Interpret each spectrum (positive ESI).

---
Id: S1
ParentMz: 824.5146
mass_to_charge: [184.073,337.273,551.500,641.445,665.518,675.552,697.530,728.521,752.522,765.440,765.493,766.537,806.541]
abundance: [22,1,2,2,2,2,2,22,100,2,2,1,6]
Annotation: Tentative composition C46H76NNaO8P+. Another ion of the same compound would help confirm this. RT 5.2 min.

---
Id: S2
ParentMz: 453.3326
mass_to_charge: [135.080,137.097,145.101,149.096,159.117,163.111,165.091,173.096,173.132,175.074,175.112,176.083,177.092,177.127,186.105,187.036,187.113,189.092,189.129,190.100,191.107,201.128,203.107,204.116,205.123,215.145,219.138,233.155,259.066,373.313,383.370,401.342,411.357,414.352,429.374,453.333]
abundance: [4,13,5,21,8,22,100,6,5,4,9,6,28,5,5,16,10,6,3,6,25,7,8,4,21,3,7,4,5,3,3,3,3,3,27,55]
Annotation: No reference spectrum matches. Tentative formulas, best first: C23H50O6P+, score 0.24; C25H45N2O5+, score 0.14; C30H45O3+, score 0.12. Low-mass fragments fit 159.117 C12H15+, 145.101 C11H13+, 137.097 C9H13O+. RT 5.4 min.

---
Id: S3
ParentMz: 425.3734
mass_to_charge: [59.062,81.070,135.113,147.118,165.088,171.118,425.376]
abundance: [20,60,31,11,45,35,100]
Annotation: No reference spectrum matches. No confident formula. Low-mass fragments fit 147.118 C11H15+, 135.113 C5H15N2O2+, 81.070 C6H9+. RT 5.1 min.

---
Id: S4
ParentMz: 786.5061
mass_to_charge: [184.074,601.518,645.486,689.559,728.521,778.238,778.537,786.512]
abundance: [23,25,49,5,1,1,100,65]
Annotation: Tentative composition C45H73NO8P+. This scan alone may not settle the call. RT 5.5 min.

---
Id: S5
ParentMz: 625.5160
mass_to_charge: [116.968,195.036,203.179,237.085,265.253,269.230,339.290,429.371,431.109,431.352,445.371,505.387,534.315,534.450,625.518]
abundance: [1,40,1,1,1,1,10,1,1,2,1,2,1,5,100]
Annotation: Tentative composition C41H69O4+. This scan alone may not settle the call. RT 5.4 min.

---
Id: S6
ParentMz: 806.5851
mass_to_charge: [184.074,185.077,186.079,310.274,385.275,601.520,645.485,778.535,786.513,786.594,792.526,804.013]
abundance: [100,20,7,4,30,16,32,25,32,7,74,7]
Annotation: A weak lead: PS 37:0, C43H84NO10P, [M+H]+. This scan alone may not settle the call. (p = 0.58). RT 5.5 min.
Peaks:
  184.074: C5H15NO4P+
  310.274: C19H36NO2+
  385.275: C25H37O3+
  645.485: C36H70O7P+

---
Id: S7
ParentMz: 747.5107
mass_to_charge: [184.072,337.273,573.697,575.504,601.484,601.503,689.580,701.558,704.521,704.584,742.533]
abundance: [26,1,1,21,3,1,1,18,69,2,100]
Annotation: The ion is C40H76O10P+. Much of the strong signal is not assigned to this ion. RT 5.4 min.

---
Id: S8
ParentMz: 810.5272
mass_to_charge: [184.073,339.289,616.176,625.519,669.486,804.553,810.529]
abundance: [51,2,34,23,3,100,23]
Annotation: Tentative composition C44H77NO10P+. RT 5.5 min.

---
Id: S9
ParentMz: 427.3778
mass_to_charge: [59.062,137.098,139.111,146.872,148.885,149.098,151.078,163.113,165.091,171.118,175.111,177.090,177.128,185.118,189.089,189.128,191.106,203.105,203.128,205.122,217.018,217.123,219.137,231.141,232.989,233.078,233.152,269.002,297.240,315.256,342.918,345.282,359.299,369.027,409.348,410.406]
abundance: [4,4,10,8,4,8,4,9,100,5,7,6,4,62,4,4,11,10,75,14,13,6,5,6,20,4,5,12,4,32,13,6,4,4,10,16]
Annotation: Likely formula C26H50O4 ([M+H]+, ion C26H51O4+). (p = 0.84). RT 5.5 min.
Candidates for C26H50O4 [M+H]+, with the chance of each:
  Dioctyl sebacate, CCCCCCCCOC(=O)CCCCCCCCC(=O)OCCCCCCCC 0.35
  10-O-octan-2-yl 1-O-octyl decanedioate, CCCCCCCCOC(=O)CCCCCCCCC(=O)OC(C)CCCCCC 0.04
  not listed 0.61
Peaks:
  163.113: C11H15O+
  165.091: C10H13O2+
  171.118: C13H15+
  175.111: C12H15O+
  185.118: C10H17O3+
  203.128: C10H19O4+

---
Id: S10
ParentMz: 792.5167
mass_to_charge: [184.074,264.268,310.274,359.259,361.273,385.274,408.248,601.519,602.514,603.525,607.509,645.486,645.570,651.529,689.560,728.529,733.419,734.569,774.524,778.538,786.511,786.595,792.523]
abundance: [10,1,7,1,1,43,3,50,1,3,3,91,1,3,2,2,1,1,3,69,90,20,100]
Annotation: A weak lead: PS O-38:7, C44H74NO9P, [M+H]+. This scan alone may not settle the call. (p = 0.62). RT 5.5 min.
Peaks:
  184.074: C5H15NO4P+
  310.274: C19H36NO2+
  601.519: C39H69O4+
  792.523: C44H75NO9P+ (precursor)

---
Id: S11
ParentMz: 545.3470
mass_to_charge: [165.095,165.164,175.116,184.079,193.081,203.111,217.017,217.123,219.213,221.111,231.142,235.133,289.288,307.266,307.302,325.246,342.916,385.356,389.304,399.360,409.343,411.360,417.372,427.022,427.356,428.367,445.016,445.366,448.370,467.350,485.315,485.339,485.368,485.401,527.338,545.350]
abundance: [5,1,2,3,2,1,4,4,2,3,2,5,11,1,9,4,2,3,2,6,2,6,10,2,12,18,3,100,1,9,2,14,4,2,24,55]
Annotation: Tentative composition C32H49O7+. (p = 0.54). RT 5.5 min.
Candidates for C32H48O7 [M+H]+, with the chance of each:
  CCCC(CC(=O)O)C1=C2OC(C(C)(C)O)CC23CC(CC=C(C)C)C(C)(C)C(C(=O)C(C)CC)(C1=O)C3=O 0.10
  not listed 0.90
Peaks:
  235.133: C14H19O3+
  289.288: C21H37+
  427.356: C29H47O2+
  428.367: C29H48O2+•
  445.366: C29H49O3+ loss of C3O4
  467.350: C31H47O3+ loss of CH2O4
  527.338: C32H47O6+ loss of H2O
  545.350: C32H49O7+ (precursor)

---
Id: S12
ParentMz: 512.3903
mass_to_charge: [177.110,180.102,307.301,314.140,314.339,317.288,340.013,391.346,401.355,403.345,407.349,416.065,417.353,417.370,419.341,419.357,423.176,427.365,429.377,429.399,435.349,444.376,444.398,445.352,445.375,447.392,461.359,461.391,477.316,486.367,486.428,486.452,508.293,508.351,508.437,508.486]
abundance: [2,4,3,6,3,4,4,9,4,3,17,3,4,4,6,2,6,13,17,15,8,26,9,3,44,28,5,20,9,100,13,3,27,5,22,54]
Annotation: Tentative composition C29H54NO6+. This scan alone may not settle the call. Much of the strong signal is not assigned to this ion. RT 5.1 min.

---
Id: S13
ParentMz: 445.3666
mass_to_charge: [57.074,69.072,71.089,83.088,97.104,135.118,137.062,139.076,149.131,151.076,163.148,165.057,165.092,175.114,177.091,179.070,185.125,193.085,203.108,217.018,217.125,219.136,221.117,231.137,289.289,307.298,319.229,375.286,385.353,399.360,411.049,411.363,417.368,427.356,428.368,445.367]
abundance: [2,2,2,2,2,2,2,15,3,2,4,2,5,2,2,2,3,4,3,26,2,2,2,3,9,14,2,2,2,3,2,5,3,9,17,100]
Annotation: Tentative composition C29H49O3+. (p = 0.54). RT 5.5 min.
Peaks:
  139.076: C8H11O2+
  151.076: C9H11O2+
  163.148: C12H19+
  165.092: C10H13O2+
  177.091: C11H13O2+
  179.070: C10H11O3+
  193.085: C11H13O3+
  203.108: C13H15O2+
  221.117: C13H17O3+
  231.137: C15H19O2+
  289.289: C21H37+
  307.298: C21H39O+
  319.229: C20H31O3+
  399.360: C28H47O+ loss of CH2O2
  427.356: C29H47O2+ loss of H2O
  428.368: C29H48O2+•
  445.367: C29H49O3+ (precursor)

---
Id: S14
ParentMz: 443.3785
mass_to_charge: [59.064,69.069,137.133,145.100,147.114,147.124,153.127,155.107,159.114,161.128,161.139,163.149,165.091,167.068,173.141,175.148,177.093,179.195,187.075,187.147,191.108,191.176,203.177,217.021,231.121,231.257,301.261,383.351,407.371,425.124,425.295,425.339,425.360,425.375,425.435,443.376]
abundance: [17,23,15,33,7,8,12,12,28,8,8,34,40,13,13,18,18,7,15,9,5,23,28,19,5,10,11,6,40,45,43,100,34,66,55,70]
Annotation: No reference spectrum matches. No confident formula. Low-mass fragments fit 163.149 C12H19+, 155.107 C9H15O2+, 147.124 C5H15N4O+, 137.133 C10H17+, 69.069 C5H9+. RT 5.1 min.

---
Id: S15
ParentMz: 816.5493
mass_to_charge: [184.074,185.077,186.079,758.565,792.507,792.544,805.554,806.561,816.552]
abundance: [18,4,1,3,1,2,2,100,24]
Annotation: Tentative composition C47H79NO8P+. This scan alone may not settle the call. Much of the strong signal is not assigned to this ion. RT 5.5 min.

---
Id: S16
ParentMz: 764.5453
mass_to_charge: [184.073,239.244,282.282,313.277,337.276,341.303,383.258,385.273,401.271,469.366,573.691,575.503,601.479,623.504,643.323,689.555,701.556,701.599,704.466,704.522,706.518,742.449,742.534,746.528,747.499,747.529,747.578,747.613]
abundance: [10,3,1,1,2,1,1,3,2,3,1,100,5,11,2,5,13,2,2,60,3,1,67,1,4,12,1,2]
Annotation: Tentative composition C40H79NO10P+. This scan alone may not settle the call. (p = 0.88). RT 5.4 min.
Peaks:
  184.073: C5H15NO4P+
  575.503: C37H67O4+
  601.479: C38H66O3P+
  704.522: C38H75NO8P+ loss of C2H4O2

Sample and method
Organism: Rattus norvegicus
Preparation in this study: Lipid extraction from supraspinatus muscle.
Setting: right shoulder
Time: 60 days after surgery
Material: supraspinatus muscle
Health: rotator cuff tear
Study: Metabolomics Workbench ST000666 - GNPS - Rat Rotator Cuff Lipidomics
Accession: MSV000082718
